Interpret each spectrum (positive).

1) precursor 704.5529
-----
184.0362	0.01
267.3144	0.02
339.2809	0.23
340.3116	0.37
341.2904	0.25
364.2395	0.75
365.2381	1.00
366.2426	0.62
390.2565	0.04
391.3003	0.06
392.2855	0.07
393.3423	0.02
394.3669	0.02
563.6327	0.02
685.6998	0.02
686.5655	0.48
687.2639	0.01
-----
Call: Tentative composition C39H77NO7P+. What was isolated is the M+2 isotope of that ion. tR 21.9 min.

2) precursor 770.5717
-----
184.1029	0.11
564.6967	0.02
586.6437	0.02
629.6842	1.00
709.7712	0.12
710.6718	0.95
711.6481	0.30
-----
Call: Composition C43H81NO8P+; not identified further. A better scan would help confirm this. Some main peaks are unassigned, so the spectrum may be mixed. tR 21.9 min.

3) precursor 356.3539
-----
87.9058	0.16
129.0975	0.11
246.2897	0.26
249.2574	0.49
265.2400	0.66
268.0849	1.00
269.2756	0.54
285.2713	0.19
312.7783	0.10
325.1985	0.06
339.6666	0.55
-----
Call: Tentative composition C22H46NO2+. Some main peaks are unassigned, so the spectrum may be mixed. tR 21.9 min.

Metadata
Source: Homo sapiens
Instrument: LTQ Orbitrap Velos
Preparation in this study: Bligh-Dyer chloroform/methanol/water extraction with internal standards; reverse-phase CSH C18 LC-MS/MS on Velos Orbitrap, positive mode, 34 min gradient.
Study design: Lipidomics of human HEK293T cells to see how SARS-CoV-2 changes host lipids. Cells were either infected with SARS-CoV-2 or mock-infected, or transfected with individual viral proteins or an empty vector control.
Run details: time: 48 h; strain: HEK293T; treatment: viral protein orf10 plasmid; material: cells
Data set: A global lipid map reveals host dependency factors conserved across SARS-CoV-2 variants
